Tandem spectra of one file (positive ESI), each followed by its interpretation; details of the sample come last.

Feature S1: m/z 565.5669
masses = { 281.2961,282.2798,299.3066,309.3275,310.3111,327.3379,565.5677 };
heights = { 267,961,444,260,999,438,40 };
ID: Likely N-[2-(hexadecanoylamino)ethyl]octadecanamide, CCCCCCCCCCCCCCCCCC(=O)NCCNC(=O)CCCCCCCCCCCCCCC or a close isomer (C36H72N2O2, [M+H]+). It comes off at 1361 s.
Peak assignments: 565.5677 C36H73N2O2+ (precursor); 327.3379 C20H43N2O+; 310.3111 C20H40NO+; 309.3275 C20H41N2+; 299.3066 C18H39N2O+; 282.2798 C18H36NO+; 281.2961 C18H37N2+
Possible structures for C36H72N2O2 [M+H]+ (probability): N-[2-(hexadecanoylamino)ethyl]octadecanamide, CCCCCCCCCCCCCCCCCC(=O)NCCNC(=O)CCCCCCCCCCCCCCC 73%; something else 27%

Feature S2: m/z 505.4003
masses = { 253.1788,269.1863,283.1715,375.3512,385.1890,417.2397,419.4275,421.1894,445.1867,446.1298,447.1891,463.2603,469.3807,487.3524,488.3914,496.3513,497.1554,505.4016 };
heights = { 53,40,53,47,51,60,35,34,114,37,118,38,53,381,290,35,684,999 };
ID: Tentative composition C30H53N2O4+. This scan alone may not settle the call. Some main peaks are unassigned, so the spectrum may be mixed. It comes off at 1363 s.

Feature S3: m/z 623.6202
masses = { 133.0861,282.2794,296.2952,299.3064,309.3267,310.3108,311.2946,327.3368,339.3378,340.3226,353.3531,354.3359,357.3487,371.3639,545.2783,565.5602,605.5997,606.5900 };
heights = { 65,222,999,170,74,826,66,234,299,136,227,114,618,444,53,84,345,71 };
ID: Likely inorganic or metal-containing ion. This scan alone may not settle the call. It comes off at 1363 s.

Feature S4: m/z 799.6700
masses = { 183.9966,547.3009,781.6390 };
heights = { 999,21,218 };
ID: Ion formula C46H92N2O6P+; adduct and structure open. This scan alone may not settle the call. Some main peaks are unassigned, so the spectrum may be mixed. It comes off at 1366 s.

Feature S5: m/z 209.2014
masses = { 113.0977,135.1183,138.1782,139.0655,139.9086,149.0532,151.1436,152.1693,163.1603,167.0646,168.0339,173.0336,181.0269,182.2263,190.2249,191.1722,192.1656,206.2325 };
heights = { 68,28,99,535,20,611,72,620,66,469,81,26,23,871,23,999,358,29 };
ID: Ion formula C13H25N2+; adduct and structure open. This scan alone may not settle the call. It comes off at 1367 s.

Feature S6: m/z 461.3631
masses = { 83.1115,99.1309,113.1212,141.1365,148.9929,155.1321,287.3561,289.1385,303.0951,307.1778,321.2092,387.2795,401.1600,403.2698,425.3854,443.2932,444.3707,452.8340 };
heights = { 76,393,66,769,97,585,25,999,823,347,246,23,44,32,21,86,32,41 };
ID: Tentative composition C29H49O4+. This scan alone may not settle the call. Some main peaks are unassigned, so the spectrum may be mixed. It comes off at 1368 s.

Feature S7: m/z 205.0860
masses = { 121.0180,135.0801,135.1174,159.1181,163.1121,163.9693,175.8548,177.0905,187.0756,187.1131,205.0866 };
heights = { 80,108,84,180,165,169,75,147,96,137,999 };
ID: Tentative composition C12H13O3+. This scan alone may not settle the call. It comes off at 1370 s.

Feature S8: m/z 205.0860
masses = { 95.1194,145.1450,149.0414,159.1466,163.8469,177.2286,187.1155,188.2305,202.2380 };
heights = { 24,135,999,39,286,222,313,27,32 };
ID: Tentative composition C12H13O3+. This scan alone may not settle the call. Some main peaks are unassigned, so the spectrum may be mixed. It comes off at 1371 s.

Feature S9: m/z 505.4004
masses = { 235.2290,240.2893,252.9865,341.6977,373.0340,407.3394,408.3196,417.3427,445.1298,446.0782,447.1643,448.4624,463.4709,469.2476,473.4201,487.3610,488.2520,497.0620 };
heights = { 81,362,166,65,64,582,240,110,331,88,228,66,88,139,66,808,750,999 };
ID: Tentative composition C30H53N2O4+. This scan alone may not settle the call. It comes off at 1373 s.

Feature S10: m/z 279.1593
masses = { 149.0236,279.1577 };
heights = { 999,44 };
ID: Ion C16H23O4+, likely [M+H]+ of C16H22O4; structure open. Class: Benzene and substituted derivatives. It comes off at 1376 s.
Peak assignments: 279.1577 C16H23O4+ (precursor); 149.0236 C8H5O3+
Possible structures for C16H22O4 [M+H]+ (probability): Octyl hydrogen phthalate, CCCCCCCCOC(=O)c1ccccc1C(=O)O 28%; Dibutyl phthalate, CCCCOC(=O)c1ccccc1C(=O)OCCCC 7%; Diisobutyl phthalate, CC(C)COC(=O)c1ccccc1C(=O)OCC(C)C 7%; something else 58%

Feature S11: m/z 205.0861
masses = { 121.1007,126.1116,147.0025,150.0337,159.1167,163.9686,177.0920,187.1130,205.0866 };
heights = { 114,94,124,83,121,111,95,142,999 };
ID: Tentative composition C12H13O3+. This scan alone may not settle the call. It comes off at 1378 s.

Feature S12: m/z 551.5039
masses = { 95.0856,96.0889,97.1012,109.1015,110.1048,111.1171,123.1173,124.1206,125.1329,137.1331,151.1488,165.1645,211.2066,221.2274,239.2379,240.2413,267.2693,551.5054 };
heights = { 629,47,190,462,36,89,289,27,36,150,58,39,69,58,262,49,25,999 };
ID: Ion formula C35H67O4+; adduct and structure open. Class: Glycerolipids. It comes off at 1381 s.
Peak assignments: 551.5054 C35H67O4+ (precursor); 267.2693 C18H35O+; 239.2379 C16H31O+; 221.2274 C16H29+; 211.2066 C14H27O+; 165.1645 C12H21+; 151.1488 C11H19+; 137.1331 C10H17+; 125.1329 C9H17+; 123.1173 C9H15+; 111.1171 C8H15+; 109.1015 C8H13+; 97.1012 C7H13+; 95.0856 C7H11+

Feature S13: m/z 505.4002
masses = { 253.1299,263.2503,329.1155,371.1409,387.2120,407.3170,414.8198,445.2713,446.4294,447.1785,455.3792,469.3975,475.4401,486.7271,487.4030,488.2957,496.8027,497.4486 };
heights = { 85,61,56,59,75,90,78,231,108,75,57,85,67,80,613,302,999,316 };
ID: Tentative composition C30H53N2O4+. This scan alone may not settle the call. It comes off at 1387 s.

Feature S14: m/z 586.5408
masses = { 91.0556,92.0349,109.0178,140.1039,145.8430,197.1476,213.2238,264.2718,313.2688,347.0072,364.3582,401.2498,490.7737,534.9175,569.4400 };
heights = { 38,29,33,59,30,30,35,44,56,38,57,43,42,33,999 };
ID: Ion formula C35H72NO5+; adduct and structure open. This scan alone may not settle the call. Some main peaks are unassigned, so the spectrum may be mixed. It comes off at 1388 s.

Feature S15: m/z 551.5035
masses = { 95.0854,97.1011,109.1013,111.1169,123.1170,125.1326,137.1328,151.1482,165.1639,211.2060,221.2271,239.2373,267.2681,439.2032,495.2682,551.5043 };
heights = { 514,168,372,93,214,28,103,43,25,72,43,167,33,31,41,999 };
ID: Ion formula C35H67O4+; adduct and structure open. Class: Glycerolipids. It comes off at 1390 s.
Peak assignments: 551.5043 C35H67O4+ (precursor); 267.2681 C18H35O+; 239.2373 C16H31O+; 221.2271 C16H29+; 211.2060 C14H27O+; 165.1639 C12H21+; 151.1482 C11H19+; 137.1328 C10H17+; 125.1326 C9H17+; 123.1170 C9H15+; 111.1169 C8H15+; 109.1013 C8H13+; 97.1011 C7H13+; 95.0854 C7H11+

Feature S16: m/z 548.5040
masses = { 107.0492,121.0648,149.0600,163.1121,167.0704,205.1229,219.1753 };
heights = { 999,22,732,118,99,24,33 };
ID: Likely Irganox 1076, CCCCCCCCCCCCCCCCCCOC(=O)CCc1cc(C(C)(C)C)c(O)c(C(C)(C)C)c1 or a close isomer (C35H62O3, [M+NH4]+). Class: Fatty Acyls. It comes off at 1392 s.
Peak assignments: 167.0704 C9H11O3+; 163.1121 C11H15O+; 149.0600 C9H9O2+; 107.0492 C7H7O+
Possible structures for C35H62O3 [M+NH4]+ (probability): Irganox 1076, CCCCCCCCCCCCCCCCCCOC(=O)CCc1cc(C(C)(C)C)c(O)c(C(C)(C)C)c1 81%; something else 19%

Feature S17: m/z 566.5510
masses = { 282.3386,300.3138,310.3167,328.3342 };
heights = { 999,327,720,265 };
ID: Tentative composition C36H72NO3+. This scan alone may not settle the call. Some main peaks are unassigned, so the spectrum may be mixed. It comes off at 1398 s.

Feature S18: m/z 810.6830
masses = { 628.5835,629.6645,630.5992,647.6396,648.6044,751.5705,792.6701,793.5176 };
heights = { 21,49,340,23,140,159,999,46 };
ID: Likely the lipid HexCer 42:2;O2 (C48H91NO8, [M+H]+). It comes off at 1398 s.
Peak assignments: 792.6701 C48H90NO7+ (loss of H2O); 630.5992 C45H76N+

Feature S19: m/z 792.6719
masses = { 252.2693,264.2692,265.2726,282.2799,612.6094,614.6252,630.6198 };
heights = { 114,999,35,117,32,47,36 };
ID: Likely the lipid HexCer 42:2;O2 (C48H91NO8, [M+H-H2O]+). It comes off at 1398 s.
Peak assignments: 614.6252 C42H80NO+; 282.2799 C18H36NO+; 264.2692 C18H34N+; 252.2693 C17H34N+

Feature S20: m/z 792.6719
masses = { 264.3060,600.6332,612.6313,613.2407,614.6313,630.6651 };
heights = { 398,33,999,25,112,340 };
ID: A weak lead: HexCer 42:2;O2, C48H91NO8, [M+H-H2O]+. This scan alone may not settle the call. It comes off at 1399 s.
Peak assignments: 612.6313 C39H82NO3+

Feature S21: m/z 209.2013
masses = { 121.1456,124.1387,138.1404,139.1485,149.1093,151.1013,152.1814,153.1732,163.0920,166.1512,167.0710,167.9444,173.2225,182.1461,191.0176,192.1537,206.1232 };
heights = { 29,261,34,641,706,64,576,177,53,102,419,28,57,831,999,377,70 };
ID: Ion formula C13H25N2+; adduct and structure open. This scan alone may not settle the call. It comes off at 1410 s.

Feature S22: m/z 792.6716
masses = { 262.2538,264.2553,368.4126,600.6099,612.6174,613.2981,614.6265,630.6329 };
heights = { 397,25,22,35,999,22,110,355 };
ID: Tentative composition C48H90NO7+. It comes off at 1412 s.

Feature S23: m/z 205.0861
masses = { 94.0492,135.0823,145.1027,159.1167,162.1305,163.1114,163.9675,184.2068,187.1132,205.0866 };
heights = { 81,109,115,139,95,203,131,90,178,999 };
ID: Tentative composition C12H13O3+. This scan alone may not settle the call. It comes off at 1415 s.

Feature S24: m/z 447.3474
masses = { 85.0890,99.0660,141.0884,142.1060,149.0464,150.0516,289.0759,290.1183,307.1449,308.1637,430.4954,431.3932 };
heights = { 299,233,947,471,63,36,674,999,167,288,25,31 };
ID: Tentative composition C28H47O4+. This scan alone may not settle the call. Some main peaks are unassigned, so the spectrum may be mixed. It comes off at 1425 s.

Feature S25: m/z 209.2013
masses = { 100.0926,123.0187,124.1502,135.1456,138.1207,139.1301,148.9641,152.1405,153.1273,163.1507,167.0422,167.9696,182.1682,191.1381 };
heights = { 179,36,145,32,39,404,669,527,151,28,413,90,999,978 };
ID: Ion formula C13H25N2+; adduct and structure open. This scan alone may not settle the call. It comes off at 1433 s.

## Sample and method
Instrument: LTQ Velos ETD
Method: lipidomics LC-MS/MS positive mode
Run type: pooled QC
Study: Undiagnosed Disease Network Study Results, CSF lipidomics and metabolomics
